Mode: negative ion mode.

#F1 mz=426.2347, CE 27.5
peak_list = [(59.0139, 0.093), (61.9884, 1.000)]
By mass alone: 59.0139 C2H3O2-. Candidate ion formulas, none certain: C18H36NO10-, score 0.80.

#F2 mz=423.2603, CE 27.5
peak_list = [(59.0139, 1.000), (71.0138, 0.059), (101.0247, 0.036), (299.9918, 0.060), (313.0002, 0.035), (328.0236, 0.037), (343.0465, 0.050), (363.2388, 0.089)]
Candidate ion formulas, none certain: C20H39O9-, score 0.79. Under C20H39O9-: main product ions: 363.2388 C18H35O7-, 71.0138 C3H3O2-, 59.0139 C2H3O2-.

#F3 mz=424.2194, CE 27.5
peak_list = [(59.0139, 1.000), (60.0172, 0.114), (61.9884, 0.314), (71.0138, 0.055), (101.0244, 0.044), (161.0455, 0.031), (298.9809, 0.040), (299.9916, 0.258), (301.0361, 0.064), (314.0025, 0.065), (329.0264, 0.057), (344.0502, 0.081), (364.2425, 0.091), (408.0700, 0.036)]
By mass alone: 71.0138 C3H3O2-, 59.0139 C2H3O2-. Candidate ion formulas, none certain: C18H34NO10-, score 0.44.

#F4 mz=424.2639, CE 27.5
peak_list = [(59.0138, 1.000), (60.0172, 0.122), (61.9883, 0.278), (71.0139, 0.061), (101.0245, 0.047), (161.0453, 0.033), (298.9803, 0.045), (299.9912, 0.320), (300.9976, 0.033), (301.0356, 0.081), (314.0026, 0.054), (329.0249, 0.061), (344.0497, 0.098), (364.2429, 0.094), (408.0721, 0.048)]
By mass alone: 71.0139 C3H3O2-, 59.0138 C2H3O2-.

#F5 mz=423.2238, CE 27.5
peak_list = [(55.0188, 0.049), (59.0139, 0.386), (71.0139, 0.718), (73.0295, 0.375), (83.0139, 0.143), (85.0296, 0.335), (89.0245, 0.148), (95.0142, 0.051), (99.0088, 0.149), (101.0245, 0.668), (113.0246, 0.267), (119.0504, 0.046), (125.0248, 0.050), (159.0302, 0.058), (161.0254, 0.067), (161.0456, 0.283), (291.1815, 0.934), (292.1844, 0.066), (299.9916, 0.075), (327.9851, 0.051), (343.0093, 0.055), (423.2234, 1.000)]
[M-H]- of C19H36O10; a weak lead is CCCCCCCCOC1OC(COC2OCC(O)C(O)C2O)C(O)C(O)C1O or something close to it. Class: Fatty Acyls.
Peak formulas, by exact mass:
55.0188 = C3H3O-
59.0139 = C2H3O2-
71.0139 = C3H3O2-
73.0295 = C3H5O2-
83.0139 = C4H3O2-
85.0296 = C4H5O2-
89.0245 = C3H5O3-
95.0142 = C5H3O2-
99.0088 = C4H3O3-
101.0245 = C4H5O3-
113.0246 = C5H5O3-
119.0504 = C8H7O-
125.0248 = C6H5O3-
159.0302 = C6H7O5-
161.0254 = C9H5O3-
161.0456 = C6H9O5-
291.1815 = C14H27O6-
423.2234 = precursor

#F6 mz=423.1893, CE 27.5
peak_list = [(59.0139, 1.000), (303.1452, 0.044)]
By mass alone: 59.0139 C2H3O2-. Candidate ion formulas, none certain: C19H27N4O7-, score 0.17.

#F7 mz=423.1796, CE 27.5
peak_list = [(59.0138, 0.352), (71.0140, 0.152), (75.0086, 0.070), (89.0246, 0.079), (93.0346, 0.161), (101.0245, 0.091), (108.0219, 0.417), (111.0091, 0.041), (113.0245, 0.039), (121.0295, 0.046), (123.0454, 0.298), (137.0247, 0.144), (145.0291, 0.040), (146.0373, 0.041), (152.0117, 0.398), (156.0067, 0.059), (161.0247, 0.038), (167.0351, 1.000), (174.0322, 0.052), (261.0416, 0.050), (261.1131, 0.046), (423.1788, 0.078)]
Candidate ion formulas, none certain: C18H32O9P-, score 0.82. If right, neutral C18H33O9P, [M-H]-. Under C18H32O9P-: fragments: 261.1131 C15H17O4-, 167.0351 C8H7O4-, 145.0291 C9H5O2-, 137.0247 C7H5O3-, 123.0454 C7H7O2-, 121.0295 C7H5O2-, 111.0091 C5H3O3-, 101.0245 C4H5O3-, 93.0346 C6H5O-, 89.0246 C3H5O3-, 75.0086 C2H3O3-, 71.0140 C3H3O2-, 59.0138 C2H3O2-.

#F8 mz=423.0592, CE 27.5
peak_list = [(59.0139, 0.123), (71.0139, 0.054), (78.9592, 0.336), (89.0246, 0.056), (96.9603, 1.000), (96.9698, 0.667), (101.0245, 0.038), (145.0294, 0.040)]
By mass alone: 89.0246 C3H5O3-, 71.0139 C3H3O2-, 59.0139 C2H3O2-.

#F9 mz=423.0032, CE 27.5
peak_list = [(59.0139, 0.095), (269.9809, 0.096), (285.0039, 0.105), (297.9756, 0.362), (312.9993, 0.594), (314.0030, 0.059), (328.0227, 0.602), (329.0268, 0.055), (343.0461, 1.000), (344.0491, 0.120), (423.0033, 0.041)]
[M-H]- of C17H12O11S; best candidate, uncertain: COc1cc2c(=O)oc3c(OC)c(OS(=O)(=O)O)cc4c(=O)oc(c1OC)c2c34. Class: Tannins.
Ranked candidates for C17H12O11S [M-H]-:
COc1cc2c(=O)oc3c(OC)c(OS(=O)(=O)O)cc4c(=O)oc(c1OC)c2c34 (56%)
none of these (44%)
Peak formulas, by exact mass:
59.0139 = C2H3O2-
343.0461 = C17H11O8- (SO3 lost)
423.0033 = precursor

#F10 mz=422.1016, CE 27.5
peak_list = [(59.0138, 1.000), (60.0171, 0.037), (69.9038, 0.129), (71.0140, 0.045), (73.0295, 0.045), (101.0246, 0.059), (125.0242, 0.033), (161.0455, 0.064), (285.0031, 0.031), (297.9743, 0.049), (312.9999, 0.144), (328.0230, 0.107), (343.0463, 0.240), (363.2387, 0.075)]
Candidate ion formulas, none certain: C20H21ClNO7-, score 0.55; C19H21NO8P-, score 0.42. Under C20H21ClNO7-: fragments: 328.0230 C13H11ClNO7-, 161.0455 C6H9O5-, 101.0246 C4H5O3-, 73.0295 C3H5O2-, 71.0140 C3H3O2-, 59.0138 C2H3O2-.

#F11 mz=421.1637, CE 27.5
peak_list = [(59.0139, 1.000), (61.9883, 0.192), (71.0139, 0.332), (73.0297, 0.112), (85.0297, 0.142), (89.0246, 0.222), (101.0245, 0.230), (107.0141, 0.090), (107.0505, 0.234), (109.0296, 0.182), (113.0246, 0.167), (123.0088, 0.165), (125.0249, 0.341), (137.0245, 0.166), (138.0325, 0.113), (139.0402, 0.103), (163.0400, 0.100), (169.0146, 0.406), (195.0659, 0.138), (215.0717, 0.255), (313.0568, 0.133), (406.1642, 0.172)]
By mass alone: 139.0402 C7H7O3-, 125.0249 C6H5O3-, 113.0246 C5H5O3-, 109.0296 C6H5O2-, 107.0505 C7H7O-, 101.0245 C4H5O3-, 89.0246 C3H5O3-, 85.0297 C4H5O2-, 73.0297 C3H5O2-, 71.0139 C3H3O2-, 59.0139 C2H3O2-. Possible markers: 113.0246 (hexuronic acid or hexose fragment), 89.0246 (lactate). Candidate ion formulas, none certain: C19H30ClO8-, score 0.09.

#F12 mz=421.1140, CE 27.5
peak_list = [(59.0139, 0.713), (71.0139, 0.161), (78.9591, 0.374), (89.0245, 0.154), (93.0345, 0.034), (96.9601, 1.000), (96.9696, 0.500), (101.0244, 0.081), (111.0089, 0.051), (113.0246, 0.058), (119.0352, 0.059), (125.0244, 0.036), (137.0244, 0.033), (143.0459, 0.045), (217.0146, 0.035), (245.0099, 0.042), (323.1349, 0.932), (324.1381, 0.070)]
Best ion formula, uncertain: C20H21O10-. The call may need more than this one scan. Some main peaks are unassigned, so the spectrum may be mixed.

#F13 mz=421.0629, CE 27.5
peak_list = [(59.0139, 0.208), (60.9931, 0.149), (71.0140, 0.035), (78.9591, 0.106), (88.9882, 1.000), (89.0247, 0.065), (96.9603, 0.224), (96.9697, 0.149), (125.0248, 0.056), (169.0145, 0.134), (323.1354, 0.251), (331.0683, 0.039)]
Best ion formula, uncertain: C15H17O14-.
Peak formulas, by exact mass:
59.0139 = C2H3O2-
60.9931 = CHO3-
88.9882 = C2HO4-
89.0247 = C3H5O3-
125.0248 = C6H5O3-
169.0145 = C7H5O5-

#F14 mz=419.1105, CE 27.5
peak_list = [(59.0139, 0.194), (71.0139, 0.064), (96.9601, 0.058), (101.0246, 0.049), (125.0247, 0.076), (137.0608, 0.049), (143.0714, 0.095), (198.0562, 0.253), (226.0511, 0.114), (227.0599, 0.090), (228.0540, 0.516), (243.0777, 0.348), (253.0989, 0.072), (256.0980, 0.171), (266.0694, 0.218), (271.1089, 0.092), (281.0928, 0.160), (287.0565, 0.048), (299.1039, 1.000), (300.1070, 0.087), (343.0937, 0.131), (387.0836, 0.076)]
Candidate ion formulas, none certain: C20H23N2O4S2-, score 0.62; C19H19N2O9-, score 0.31. If right, neutral C20H24N2O4S2, [M-H]-. Under C20H23N2O4S2-: fragment formulas: 299.1039 C16H15N2O4-, 281.0928 C16H13N2O3-, 271.1089 C15H15N2O3-, 256.0980 C15H14NO3-, 253.0989 C15H13N2O2-, 243.0777 C13H11N2O3-, 226.0511 C13H8NO3-, 198.0562 C12H8NO2-, 143.0714 C7H11O3-, 137.0608 C8H9O2-, 125.0247 C6H5O3-, 101.0246 C4H5O3-, 96.9601 HO4S-, 71.0139 C3H3O2-, 59.0139 C2H3O2-.

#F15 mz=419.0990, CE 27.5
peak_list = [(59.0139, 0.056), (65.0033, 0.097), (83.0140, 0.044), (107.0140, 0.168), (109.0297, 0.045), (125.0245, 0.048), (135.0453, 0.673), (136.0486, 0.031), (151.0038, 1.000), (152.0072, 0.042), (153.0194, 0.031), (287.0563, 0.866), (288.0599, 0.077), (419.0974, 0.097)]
[M-H]- of C20H20O10; a weak lead is O=C1CC(c2ccc(O)cc2)Oc2cc(OC3OC(O)C(O)C(O)C3O)cc(O)c21 or something close to it. Class: Flavonoids.
Peak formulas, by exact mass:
59.0139 = C2H3O2-
65.0033 = C4HO-
83.0140 = C4H3O2-
109.0297 = C6H5O2-
125.0245 = C6H5O3-
135.0453 = C8H7O2-
287.0563 = C15H11O6-
419.0974 = precursor

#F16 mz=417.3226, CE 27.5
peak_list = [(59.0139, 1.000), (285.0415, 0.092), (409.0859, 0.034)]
Best ion formula, uncertain: C23H45O6-.
Peak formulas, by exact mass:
59.0139 = C2H3O2-

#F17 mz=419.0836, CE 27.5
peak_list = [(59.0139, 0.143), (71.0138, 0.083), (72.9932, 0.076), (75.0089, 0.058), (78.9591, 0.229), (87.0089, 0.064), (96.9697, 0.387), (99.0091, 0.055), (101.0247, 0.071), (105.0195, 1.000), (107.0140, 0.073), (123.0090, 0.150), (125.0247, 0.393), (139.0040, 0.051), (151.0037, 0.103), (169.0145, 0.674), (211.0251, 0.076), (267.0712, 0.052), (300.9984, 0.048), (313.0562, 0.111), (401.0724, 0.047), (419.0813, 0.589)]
By mass alone: 125.0247 C6H5O3-, 105.0195 C3H5O4-, 101.0247 C4H5O3-, 99.0091 C4H3O3-, 87.0089 C3H3O3-, 75.0089 C2H3O3-, 72.9932 C2HO3-, 71.0138 C3H3O2-, 59.0139 C2H3O2-.

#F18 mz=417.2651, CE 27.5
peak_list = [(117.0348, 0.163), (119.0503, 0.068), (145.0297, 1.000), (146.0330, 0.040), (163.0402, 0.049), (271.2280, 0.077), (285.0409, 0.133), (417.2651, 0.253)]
Likely O=C(O)CCCCCCCCCCCCCCCOC(=O)C=Cc1ccc(O)cc1 or a close isomer (C25H38O5, [M-H]-). Class: Cinnamic acids and derivatives.
Ranked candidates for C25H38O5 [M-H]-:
O=C(O)CCCCCCCCCCCCCCCOC(=O)C=Cc1ccc(O)cc1 (75%)
none of these (25%)
Peak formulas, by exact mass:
117.0348 = C8H5O-
119.0503 = C8H7O-
145.0297 = C9H5O2-
163.0402 = C9H7O3-
271.2280 = C16H31O3-
417.2651 = precursor

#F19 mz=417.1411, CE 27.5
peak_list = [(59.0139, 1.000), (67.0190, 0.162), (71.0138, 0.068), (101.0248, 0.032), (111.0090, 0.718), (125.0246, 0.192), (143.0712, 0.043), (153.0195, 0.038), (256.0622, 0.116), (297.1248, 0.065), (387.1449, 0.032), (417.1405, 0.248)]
Best ion formula, uncertain: C18H25O11-.
Peak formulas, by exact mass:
59.0139 = C2H3O2-
67.0190 = C4H3O-
71.0138 = C3H3O2-
111.0090 = C5H3O3-
125.0246 = C6H5O3-
143.0712 = C7H11O3-
417.1405 = precursor

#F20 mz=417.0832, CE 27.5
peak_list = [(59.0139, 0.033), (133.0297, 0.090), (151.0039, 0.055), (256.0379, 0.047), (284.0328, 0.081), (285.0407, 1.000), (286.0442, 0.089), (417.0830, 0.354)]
[M-H]- of C20H18O10; a weak lead is O=c1cc(-c2ccc(O)c(OC3OCC(O)C(O)C3O)c2)oc2cc(O)cc(O)c12 or something close to it. Class: Flavonoids.
Peak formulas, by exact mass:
133.0297 = C8H5O2-
285.0407 = C15H9O6-
417.0830 = precursor

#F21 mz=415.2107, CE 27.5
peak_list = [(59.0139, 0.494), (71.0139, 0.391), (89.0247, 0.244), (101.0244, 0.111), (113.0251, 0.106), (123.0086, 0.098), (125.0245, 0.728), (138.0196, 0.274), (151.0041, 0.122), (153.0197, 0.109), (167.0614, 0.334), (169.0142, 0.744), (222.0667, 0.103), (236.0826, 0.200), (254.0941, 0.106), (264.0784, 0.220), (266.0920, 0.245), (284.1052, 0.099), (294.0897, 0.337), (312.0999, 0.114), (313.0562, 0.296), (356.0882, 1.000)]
By mass alone: 138.0196 C6H4NO3-, 125.0245 C6H5O3-, 113.0251 C5H5O3-, 101.0244 C4H5O3-, 89.0247 C3H5O3-, 71.0139 C3H3O2-, 59.0139 C2H3O2-. Possible markers: 89.0247 (lactate).

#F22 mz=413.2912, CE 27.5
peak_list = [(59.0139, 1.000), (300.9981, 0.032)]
Likely formula C23H42O6 ([M-H]-, ion C23H41O6-).
Peak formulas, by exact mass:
59.0139 = C2H3O2-

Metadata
Organism listed for the study: Punica granatum
MS platform: Q Exactive
Title: Reference metabolome of Punica granatum, several tissues, redundant spectra removed
